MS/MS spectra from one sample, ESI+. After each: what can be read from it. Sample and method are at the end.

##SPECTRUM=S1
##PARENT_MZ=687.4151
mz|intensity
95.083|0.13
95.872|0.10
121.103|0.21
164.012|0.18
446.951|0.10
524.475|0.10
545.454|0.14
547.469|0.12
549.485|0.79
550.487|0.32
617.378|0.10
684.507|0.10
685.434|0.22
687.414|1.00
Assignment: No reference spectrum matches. No confident formula. Retention time: 642 s.

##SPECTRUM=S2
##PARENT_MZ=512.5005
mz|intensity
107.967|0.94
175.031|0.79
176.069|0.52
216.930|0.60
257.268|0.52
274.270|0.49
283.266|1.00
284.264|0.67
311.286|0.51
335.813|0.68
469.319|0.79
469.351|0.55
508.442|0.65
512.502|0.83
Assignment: Ion formula probably C32H66NO3+. This scan alone may not settle the call. Much of the strong signal is not assigned to this ion. Retention time: 643 s.

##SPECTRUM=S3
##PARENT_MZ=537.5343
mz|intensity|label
182.900|0.03|
212.105|0.03|
234.972|0.03|
236.113|0.03|
281.296|0.14|C18H37N2+
282.279|1.00|C18H36NO+
283.283|0.12|
283.793|0.03|
284.288|0.04|
299.303|0.19|C18H39N2O+
300.310|0.07|
310.317|0.08|
453.786|0.03|
504.291|0.03|
Assignment: Ion C34H69N2O2+, likely [M+H]+ of C34H68N2O2; structure open. This scan alone may not settle the call. Retention time: 636 s.
Possible structures for C34H68N2O2 [M+H]+ (probability): N-[2-(hexadecanoylamino)ethyl]hexadecanamide, CCCCCCCCCCCCCCCC(=O)NCCNC(=O)CCCCCCCCCCCCCCC (0.28); 2-hexyl-N-[2-(2-hexyldecanoylamino)ethyl]decanamide, CCCCCCCCC(CCCCCC)C(=O)NCCNC(=O)C(CCCCCC)CCCCCCCC (0.03); none of these (0.69)

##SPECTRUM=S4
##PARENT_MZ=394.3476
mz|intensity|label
134.097|0.65|C9H12N+
135.104|0.08|
152.071|0.06|
161.042|0.08|
161.133|0.07|C12H17+
176.064|0.09|
189.011|0.08|
195.146|0.08|
240.921|0.07|
261.973|0.07|
266.137|0.07|
311.164|0.07|
327.320|0.08|
394.345|1.00|C28H44N+ precursor
Assignment: Ion C28H44N+, likely [M+H]+ of C28H43N; structure open. This scan alone may not settle the call. Retention time: 633 s.
Possible structures for C28H43N [M+H]+ (probability): DODPA, CC(C)(C)CC(C)(C)c1ccc(Nc2ccc(C(C)(C)CC(C)(C)C)cc2)cc1 (0.30); CCC(C)CC(C)(C)c1ccc(Nc2ccc(C(C)(C)CC(C)(C)C)cc2)cc1 (0.04); none of these (0.66)

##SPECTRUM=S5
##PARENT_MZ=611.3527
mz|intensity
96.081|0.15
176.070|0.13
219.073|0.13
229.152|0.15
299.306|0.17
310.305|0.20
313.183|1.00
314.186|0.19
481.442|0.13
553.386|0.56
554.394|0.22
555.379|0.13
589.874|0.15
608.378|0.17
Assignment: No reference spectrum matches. No confident formula. Small ions: 96.081 C6H10N+. Retention time: 656 s.

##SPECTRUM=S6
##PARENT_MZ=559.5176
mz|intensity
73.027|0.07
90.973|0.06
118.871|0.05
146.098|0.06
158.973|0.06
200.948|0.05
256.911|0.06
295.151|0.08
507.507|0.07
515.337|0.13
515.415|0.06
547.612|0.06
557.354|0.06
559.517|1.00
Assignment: Ion formula probably C34H68N2NaO2+. This ion alone may not settle the call. Retention time: 662 s.

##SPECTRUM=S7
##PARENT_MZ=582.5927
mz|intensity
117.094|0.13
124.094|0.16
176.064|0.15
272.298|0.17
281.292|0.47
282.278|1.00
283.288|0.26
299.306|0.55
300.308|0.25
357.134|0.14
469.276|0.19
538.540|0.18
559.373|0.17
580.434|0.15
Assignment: Ion formula C36H76N3O2+; adduct and structure open. This ion alone may not settle the call. Retention time: 635 s.

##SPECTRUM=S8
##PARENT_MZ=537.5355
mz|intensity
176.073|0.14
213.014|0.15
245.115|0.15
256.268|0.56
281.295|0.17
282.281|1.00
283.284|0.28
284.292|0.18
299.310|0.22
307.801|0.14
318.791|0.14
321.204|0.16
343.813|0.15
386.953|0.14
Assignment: Ion formula probably C34H69N2O2+. Much of the strong signal is not assigned to this ion. Retention time: 674 s.

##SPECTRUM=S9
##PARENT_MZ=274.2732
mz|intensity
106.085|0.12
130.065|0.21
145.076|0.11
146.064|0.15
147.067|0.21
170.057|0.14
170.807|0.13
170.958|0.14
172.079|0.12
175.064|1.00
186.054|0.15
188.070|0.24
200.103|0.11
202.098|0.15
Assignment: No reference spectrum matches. No confident formula. Small ions: 106.085 C4H12NO2+. Retention time: 704 s.

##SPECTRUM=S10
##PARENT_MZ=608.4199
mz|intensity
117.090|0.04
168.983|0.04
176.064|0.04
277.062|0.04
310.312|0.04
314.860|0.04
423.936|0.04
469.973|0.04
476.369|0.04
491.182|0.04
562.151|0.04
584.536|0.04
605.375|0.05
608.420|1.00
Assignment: Ion formula probably C36H60NNaO3P+. This ion alone may not settle the call. Retention time: 708 s.

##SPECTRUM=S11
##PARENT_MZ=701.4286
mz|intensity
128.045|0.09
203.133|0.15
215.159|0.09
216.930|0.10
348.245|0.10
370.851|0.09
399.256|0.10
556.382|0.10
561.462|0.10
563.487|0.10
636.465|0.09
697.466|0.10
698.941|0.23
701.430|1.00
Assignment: Ion formula probably C40H61O10+. This scan alone may not settle the call. Retention time: 657 s.

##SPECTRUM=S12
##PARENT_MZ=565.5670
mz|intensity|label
97.106|0.11|
164.864|0.13|
281.295|0.26|C18H37N2+
282.281|0.82|C18H36NO+
283.283|0.20|
299.307|0.42|
300.309|0.13|
309.325|0.14|C20H41N2+
310.311|1.00|C20H40NO+
311.311|0.44|
312.329|0.12|
327.336|0.20|C20H43N2O+
562.333|0.11|
562.535|0.12|
Assignment: [M+H]+ of C36H72N2O2; a weak lead is N-[2-(hexadecanoylamino)ethyl]octadecanamide, CCCCCCCCCCCCCCCCCC(=O)NCCNC(=O)CCCCCCCCCCCCCCC or something close to it. This scan alone may not settle the call. Retention time: 634 s.
Possible structures for C36H72N2O2 [M+H]+ (probability): N-[2-(hexadecanoylamino)ethyl]octadecanamide, CCCCCCCCCCCCCCCCCC(=O)NCCNC(=O)CCCCCCCCCCCCCCC (0.69); none of these (0.31)

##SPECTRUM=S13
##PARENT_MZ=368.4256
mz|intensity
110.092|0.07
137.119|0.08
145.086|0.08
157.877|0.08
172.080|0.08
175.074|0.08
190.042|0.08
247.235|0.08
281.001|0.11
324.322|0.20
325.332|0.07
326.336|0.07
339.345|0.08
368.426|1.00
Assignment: Ion formula probably C25H54N+. This scan alone may not settle the call. Retention time: 685 s.

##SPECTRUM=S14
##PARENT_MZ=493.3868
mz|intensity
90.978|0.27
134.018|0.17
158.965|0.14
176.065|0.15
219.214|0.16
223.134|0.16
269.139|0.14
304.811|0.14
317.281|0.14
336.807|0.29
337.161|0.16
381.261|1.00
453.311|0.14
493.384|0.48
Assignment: Ion formula probably C28H54NaO5+. This scan alone may not settle the call. Much of the strong signal is not assigned to this ion. Retention time: 684 s.

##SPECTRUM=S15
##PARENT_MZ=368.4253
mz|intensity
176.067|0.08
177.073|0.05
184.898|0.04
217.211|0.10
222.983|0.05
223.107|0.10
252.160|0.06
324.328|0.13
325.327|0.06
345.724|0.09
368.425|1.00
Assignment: Ion formula probably C25H54N+. Retention time: 656 s.

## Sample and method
Source given for the study: Homo sapiens
MS platform: maXis
Preparation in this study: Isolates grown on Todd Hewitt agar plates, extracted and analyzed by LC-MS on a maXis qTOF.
This injection: medium: Todd Hewitt agar; material: clinical isolate from cystic fibrosis patient
Study: CF Strains Todd Hewitt Agar
Tags: Cystic fibrosis, bacterial isolates
Accession: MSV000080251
